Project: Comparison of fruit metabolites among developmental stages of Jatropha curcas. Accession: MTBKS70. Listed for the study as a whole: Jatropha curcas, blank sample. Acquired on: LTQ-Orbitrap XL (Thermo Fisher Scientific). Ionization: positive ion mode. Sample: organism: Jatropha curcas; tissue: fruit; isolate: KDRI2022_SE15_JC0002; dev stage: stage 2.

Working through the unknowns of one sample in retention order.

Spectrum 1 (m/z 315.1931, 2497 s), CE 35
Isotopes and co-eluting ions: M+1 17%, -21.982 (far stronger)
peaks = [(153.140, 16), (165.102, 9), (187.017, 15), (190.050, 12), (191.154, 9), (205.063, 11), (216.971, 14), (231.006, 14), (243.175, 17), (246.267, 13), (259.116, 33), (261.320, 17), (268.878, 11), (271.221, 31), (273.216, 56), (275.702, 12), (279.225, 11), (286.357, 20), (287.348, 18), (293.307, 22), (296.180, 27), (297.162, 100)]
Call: Tentative composition C18H28NaO3+. Another ion of the same compound would help confirm this. Much of the strong signal is not assigned to this ion.

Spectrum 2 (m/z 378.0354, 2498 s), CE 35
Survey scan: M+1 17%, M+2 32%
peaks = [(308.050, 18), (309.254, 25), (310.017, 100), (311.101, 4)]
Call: Reads as inorganic or metal-containing ion. This scan alone may not settle the call.

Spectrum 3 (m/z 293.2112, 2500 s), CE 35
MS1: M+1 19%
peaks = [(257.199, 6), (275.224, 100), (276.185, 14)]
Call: Composition C18H29O3+; not identified further. This scan alone may not settle the call. Much of the strong signal is not assigned to this ion.

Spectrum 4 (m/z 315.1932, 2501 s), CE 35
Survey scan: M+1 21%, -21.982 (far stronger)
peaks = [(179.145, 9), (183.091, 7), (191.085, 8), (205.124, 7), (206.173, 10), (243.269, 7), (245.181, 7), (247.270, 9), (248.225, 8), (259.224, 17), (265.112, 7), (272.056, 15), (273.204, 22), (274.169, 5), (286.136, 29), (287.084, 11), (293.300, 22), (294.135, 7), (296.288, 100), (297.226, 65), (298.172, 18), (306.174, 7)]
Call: Composition C18H28NaO3+; not identified further. Another ion of the same compound would help confirm this. Much of the strong signal is not assigned to this ion.

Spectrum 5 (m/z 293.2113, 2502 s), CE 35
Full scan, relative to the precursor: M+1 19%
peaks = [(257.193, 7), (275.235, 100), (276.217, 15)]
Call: Composition C18H29O3+; not identified further. This scan alone may not settle the call. Much of the strong signal is not assigned to this ion.

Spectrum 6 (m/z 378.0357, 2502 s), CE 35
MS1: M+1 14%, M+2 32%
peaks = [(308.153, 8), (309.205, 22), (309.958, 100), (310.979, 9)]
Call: Reads as inorganic or metal-containing ion. This scan alone may not settle the call.

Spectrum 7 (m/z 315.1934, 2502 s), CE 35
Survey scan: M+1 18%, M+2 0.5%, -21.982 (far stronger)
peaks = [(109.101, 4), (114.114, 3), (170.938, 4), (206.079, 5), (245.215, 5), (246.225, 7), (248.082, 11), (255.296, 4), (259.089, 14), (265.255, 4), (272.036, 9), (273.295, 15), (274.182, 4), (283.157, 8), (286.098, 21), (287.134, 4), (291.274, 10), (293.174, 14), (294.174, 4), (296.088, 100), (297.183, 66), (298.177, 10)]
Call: Composition C18H28NaO3+; not identified further. Another ion of the same compound would help confirm this. Much of the strong signal is not assigned to this ion.

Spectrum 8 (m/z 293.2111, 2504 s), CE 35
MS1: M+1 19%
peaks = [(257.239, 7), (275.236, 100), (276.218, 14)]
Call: Composition C18H29O3+; not identified further. This scan alone may not settle the call. Much of the strong signal is not assigned to this ion.

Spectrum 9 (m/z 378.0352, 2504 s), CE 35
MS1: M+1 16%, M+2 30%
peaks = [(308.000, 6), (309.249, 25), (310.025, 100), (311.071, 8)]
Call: Reads as inorganic or metal-containing ion. This scan alone may not settle the call.

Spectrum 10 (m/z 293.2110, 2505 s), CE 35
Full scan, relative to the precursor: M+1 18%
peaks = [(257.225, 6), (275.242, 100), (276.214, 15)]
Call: Composition C18H29O3+; not identified further. This scan alone may not settle the call. Much of the strong signal is not assigned to this ion.

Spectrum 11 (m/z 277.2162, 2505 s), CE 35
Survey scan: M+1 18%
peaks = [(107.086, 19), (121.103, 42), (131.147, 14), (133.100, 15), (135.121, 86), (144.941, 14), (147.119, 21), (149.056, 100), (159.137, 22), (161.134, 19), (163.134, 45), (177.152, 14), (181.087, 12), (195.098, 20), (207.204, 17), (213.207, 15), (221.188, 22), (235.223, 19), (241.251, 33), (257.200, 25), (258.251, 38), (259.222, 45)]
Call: Tentative composition C18H29O2+. This spectrum alone may not be enough to confirm it. Much of the strong signal is not assigned to this ion.

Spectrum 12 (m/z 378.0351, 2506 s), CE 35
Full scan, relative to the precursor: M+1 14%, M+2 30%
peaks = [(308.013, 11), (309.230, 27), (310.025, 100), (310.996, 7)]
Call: Reads as inorganic or metal-containing ion. This scan alone may not settle the call.

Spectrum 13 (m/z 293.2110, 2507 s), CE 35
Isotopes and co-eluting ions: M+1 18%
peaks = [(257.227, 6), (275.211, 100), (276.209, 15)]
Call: Composition C18H29O3+; not identified further. This scan alone may not settle the call. Much of the strong signal is not assigned to this ion.

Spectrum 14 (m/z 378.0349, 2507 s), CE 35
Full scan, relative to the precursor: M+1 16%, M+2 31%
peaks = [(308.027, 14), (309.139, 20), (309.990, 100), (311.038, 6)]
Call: Reads as inorganic or metal-containing ion. This scan alone may not settle the call.

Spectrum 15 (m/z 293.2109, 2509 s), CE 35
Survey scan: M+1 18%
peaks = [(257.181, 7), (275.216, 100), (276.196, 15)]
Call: Composition C18H29O3+; not identified further. This scan alone may not settle the call. Much of the strong signal is not assigned to this ion.

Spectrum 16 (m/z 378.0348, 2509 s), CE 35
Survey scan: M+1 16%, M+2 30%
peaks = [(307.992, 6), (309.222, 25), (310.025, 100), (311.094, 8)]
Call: Reads as inorganic or metal-containing ion. This scan alone may not settle the call.

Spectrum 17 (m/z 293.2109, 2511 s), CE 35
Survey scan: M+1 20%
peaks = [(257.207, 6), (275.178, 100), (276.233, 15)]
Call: Composition C18H29O3+; not identified further. This scan alone may not settle the call. Much of the strong signal is not assigned to this ion.

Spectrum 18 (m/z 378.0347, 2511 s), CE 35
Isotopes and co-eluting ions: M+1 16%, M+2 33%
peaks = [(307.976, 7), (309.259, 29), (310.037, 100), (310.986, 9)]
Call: Reads as inorganic or metal-containing ion. This scan alone may not settle the call.

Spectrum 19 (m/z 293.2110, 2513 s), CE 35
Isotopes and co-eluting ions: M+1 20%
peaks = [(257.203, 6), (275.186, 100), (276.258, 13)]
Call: Composition C18H29O3+; not identified further. This scan alone may not settle the call. Much of the strong signal is not assigned to this ion.

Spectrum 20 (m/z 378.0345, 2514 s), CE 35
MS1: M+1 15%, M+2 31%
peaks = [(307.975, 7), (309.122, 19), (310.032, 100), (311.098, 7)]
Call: Reads as inorganic or metal-containing ion. This scan alone may not settle the call.

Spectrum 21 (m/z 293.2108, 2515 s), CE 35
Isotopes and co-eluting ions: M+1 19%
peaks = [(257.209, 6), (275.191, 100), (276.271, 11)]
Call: Composition C18H29O3+; not identified further. This scan alone may not settle the call. Much of the strong signal is not assigned to this ion.

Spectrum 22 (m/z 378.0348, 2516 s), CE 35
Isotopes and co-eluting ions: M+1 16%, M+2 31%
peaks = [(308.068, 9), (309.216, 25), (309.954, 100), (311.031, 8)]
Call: Reads as inorganic or metal-containing ion. This scan alone may not settle the call.
